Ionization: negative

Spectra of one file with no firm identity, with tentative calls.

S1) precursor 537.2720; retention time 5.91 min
(491.2664,100) [C28H35N4O4-] (537.2720,62) [C29H37N4O6- precursor] (492.2695,30) (493.2730,6)
ID: Tentative composition C29H37N4O6-. (p = 0.81)

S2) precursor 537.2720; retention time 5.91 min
(491.2663,100) [C28H35N4O4-] (478.2938,24) (253.2173,15) [C16H29O2-] (202.0788,12)
ID: Tentative composition C29H37N4O6-. This scan alone may not settle the call. (p = 0.82)

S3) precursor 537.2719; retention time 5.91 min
(491.2665,100) [C28H35N4O4-] (505.1965,15) (202.0788,13)
ID: Tentative composition C29H37N4O6-. (p = 0.84)

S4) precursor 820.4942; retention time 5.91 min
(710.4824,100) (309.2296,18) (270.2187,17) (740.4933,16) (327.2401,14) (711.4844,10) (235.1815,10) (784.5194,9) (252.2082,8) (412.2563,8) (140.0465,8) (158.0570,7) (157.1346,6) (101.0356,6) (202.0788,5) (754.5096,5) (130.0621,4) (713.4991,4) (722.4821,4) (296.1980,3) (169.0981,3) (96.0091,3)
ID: Fragments with one fitting formula: 157.1346 C8H17N2O-, 140.0465 C5H6N3O2-, 101.0356 C3H5N2O2-. No formula scored well. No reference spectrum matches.

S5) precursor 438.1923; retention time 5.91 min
(351.1114,100) [C20H17NO5-•] (175.0277,44) [C9H5NO3-•] (334.1093,27) [C20H16NO4-] (202.0788,27)
ID: Tentative composition C25H28NO6-. (p = 0.85)

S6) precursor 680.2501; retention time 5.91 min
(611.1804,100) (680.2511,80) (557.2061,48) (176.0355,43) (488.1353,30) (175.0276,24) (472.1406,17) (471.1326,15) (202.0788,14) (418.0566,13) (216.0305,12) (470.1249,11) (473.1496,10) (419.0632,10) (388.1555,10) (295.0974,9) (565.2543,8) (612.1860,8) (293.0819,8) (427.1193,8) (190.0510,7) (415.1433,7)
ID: Tentative formulas, best first: C31H42N3O12S- (score 0.14, explains 100%). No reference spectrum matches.

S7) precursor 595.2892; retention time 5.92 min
(595.2886,100) [C27H48O12P- precursor] (279.2329,20) [C18H31O2-] (152.9959,17) [C3H6O5P-] (241.0118,7) [C6H10O8P-] (202.0788,6)
ID: Likely the lipid LPI 18:2 (C27H49O12P, [M-H]-). (p = 0.83)

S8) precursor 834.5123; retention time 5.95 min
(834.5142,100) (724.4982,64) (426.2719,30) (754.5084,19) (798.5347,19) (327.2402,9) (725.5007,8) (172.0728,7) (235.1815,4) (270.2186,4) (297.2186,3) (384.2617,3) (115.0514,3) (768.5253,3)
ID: Neutral losses: HCl to 798.5347. Fragments with one fitting formula: 172.0728 C6H10N3O3-, 115.0514 C4H7N2O2-. No formula scored well. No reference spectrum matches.
